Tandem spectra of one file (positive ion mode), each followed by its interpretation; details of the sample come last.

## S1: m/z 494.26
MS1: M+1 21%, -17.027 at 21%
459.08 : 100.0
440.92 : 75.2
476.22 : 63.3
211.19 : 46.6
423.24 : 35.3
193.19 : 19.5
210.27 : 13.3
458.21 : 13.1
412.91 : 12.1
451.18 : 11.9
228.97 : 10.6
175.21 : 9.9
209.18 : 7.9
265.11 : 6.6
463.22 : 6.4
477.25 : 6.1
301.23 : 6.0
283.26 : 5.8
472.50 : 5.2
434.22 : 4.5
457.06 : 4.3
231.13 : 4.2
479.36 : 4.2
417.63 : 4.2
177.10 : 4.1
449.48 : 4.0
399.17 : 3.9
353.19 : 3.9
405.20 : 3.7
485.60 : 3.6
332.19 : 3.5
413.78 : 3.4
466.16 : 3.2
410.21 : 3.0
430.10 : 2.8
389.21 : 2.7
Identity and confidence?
Ion formula probably C23H36N5O7+. This spectrum alone may not be enough to confirm it. RT = 29.9 min Collision energy 35.

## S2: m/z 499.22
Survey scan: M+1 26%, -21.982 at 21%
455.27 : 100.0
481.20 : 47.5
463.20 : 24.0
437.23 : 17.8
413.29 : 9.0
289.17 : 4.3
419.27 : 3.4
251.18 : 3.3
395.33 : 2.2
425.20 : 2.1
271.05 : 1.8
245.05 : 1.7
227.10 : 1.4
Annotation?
Ion formula probably C22H36NaO11+. This spectrum alone may not be enough to confirm it. RT = 29.9 min Collision energy 35.

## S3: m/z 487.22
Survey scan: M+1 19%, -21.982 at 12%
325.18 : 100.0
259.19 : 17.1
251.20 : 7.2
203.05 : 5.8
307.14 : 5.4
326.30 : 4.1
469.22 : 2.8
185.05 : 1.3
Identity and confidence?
Ion formula probably C21H36NaO11+. This spectrum alone may not be enough to confirm it. (p = 0.75). RT = 30.8 min Collision energy 35.

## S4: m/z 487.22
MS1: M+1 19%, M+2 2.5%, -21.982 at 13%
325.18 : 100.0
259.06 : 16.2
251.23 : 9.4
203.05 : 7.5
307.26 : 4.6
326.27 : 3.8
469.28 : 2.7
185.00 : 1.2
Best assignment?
Ion formula probably C21H36NaO11+. This spectrum alone may not be enough to confirm it. (p = 0.76). RT = 30.8 min Collision energy 35.

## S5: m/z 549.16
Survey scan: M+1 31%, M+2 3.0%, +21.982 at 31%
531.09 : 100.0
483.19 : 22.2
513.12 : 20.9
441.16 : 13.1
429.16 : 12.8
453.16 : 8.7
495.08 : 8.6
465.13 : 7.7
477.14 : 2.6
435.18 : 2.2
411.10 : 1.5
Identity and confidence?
Ion formula probably C26H29O13+. This spectrum alone may not be enough to confirm it. RT = 31.2 min Collision energy 35.

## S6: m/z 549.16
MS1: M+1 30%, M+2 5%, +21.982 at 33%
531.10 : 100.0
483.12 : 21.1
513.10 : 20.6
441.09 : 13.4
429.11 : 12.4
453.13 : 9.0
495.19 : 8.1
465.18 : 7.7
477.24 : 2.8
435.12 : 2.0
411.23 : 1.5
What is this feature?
Ion formula probably C26H29O13+. This spectrum alone may not be enough to confirm it. RT = 31.2 min Collision energy 35.

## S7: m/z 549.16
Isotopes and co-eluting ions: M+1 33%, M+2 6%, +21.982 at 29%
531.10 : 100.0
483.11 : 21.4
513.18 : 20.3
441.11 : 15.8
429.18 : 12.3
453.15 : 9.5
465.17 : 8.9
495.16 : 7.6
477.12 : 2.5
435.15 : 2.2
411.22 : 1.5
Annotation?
Ion formula probably C26H29O13+. This spectrum alone may not be enough to confirm it. RT = 31.3 min Collision energy 35.

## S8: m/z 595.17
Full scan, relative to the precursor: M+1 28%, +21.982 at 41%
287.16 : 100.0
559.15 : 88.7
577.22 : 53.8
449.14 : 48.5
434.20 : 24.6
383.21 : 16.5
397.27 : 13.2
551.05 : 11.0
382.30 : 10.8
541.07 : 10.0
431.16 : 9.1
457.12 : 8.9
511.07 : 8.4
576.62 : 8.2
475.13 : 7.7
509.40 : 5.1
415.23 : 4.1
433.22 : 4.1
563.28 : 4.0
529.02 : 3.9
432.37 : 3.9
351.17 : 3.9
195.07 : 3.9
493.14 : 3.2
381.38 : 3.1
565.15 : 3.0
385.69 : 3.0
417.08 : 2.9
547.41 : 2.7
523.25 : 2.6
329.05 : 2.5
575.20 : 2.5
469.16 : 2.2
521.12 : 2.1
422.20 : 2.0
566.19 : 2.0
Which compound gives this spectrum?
Ion formula probably C27H31O15+. This spectrum alone may not be enough to confirm it. RT = 31.7 min Collision energy 35.

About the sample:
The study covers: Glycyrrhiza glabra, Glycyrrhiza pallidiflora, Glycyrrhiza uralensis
Instrument: LTQ-FT (Thermo Fisher Scientific)
Sample metadata: isolate: KDRI2022_SE34_GG0001; organism: Glycyrrhiza glabra; tissue: leaf
Data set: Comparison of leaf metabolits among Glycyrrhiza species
